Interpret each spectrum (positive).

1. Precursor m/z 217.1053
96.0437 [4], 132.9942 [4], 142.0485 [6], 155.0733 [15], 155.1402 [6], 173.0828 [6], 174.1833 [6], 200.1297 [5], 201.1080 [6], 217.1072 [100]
Ion formula probably C9H14N4NaO+. This scan alone may not settle the call. tR 0.9 min.

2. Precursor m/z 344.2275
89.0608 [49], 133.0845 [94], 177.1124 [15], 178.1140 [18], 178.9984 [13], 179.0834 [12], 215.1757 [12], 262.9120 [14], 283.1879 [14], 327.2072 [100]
Ion formula probably C14H34NO8+. This scan alone may not settle the call. Much of the strong signal is not assigned to this ion. tR 0.9 min.

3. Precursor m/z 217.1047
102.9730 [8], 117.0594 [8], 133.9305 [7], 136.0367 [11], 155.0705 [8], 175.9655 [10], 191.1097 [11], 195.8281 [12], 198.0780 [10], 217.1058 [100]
Ion formula probably C9H14N4NaO+. This scan alone may not settle the call. tR 1.0 min.

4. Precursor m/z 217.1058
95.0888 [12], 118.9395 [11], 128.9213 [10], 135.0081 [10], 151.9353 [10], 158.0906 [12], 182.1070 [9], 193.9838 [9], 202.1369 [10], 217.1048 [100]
Ion formula probably C9H14N4NaO+. This scan alone may not settle the call. tR 1.0 min.

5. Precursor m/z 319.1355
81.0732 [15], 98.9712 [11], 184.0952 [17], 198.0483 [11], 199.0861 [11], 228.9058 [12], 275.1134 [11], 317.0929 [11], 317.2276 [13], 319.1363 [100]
Ion formula probably C12H24NaO8+. This spectrum alone may not be enough to confirm it. tR 1.0 min.

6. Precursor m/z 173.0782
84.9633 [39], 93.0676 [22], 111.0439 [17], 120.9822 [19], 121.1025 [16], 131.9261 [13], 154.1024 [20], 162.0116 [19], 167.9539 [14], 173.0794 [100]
The ion is C6H14NaO4+. Another ion of the same compound would help confirm this. Much of the strong signal is not assigned to this ion. tR 1.1 min.

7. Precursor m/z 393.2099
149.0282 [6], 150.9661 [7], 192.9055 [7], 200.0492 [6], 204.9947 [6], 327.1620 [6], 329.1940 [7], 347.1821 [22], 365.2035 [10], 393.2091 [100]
Ion formula probably C16H34NaO9+. Another ion of the same compound would help confirm this. tR 1.1 min.

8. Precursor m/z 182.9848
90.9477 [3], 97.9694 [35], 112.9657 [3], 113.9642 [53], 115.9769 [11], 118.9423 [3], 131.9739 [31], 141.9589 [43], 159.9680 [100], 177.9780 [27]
Likely inorganic or metal-containing ion. tR 1.2 min.

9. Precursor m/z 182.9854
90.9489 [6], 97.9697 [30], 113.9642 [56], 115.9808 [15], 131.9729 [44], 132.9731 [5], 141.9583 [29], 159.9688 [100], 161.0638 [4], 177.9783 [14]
Likely inorganic or metal-containing ion. tR 1.2 min.

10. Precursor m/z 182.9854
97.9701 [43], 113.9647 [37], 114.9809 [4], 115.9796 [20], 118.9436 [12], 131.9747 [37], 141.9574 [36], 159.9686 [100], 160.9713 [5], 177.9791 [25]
Likely inorganic or metal-containing ion. tR 1.2 min.

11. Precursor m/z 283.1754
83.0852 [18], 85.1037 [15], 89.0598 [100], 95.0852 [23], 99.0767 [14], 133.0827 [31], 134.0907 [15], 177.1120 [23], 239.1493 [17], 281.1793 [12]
[M+H]+ of C12H26O7; best candidate, uncertain: Hexaethylene glycol, OCCOCCOCCOCCOCCOCCO. Class: Organooxygen compounds. tR 1.2 min.
Candidates for C12H26O7 [M+H]+, with the chance of each: Hexaethylene glycol, OCCOCCOCCOCCOCCOCCO (0.58); other (0.42)
Annotated peaks: 83.0852: C6H11+; 89.0598: C4H9O2+; 95.0852: C7H11+; 177.1120: C8H17O4+; 239.1493: C10H23O6+

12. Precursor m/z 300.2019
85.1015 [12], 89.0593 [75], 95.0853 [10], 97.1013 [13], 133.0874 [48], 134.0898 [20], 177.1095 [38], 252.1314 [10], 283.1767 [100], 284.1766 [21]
The ion is C12H30NO7+. Another ion of the same compound would help confirm this. tR 1.2 min.

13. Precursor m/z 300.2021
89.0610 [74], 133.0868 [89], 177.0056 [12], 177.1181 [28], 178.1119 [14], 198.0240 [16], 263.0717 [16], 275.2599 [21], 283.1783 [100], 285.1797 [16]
Ion formula probably C12H30NO7+. Another ion of the same compound would help confirm this. tR 1.2 min.

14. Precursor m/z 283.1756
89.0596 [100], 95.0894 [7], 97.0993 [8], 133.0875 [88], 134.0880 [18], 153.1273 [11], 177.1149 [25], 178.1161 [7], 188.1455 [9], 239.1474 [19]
The ion is C12H27O7+. This scan alone may not settle the call. tR 1.2 min.

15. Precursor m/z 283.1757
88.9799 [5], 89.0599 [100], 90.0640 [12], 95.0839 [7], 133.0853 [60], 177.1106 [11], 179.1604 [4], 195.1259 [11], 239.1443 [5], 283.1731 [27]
[M+H]+ of C12H26O7; best candidate, uncertain: Hexaethylene glycol, OCCOCCOCCOCCOCCOCCO. Class: Organooxygen compounds. tR 1.3 min.
Candidates for C12H26O7 [M+H]+, with the chance of each: Hexaethylene glycol, OCCOCCOCCOCCOCCOCCO (0.58); other (0.42)
Annotated peaks: 89.0599: C4H9O2+; 133.0853: C6H13O3+; 283.1731: C12H27O7+ precursor

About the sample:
Organism: Homo sapiens
Instrument: maXis
Preparation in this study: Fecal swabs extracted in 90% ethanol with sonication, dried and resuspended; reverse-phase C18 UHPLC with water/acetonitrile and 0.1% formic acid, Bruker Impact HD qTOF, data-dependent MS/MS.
Material: feces (swab extract)
Extract: 90% ethanol
Title: AMG 500 09202016
MassIVE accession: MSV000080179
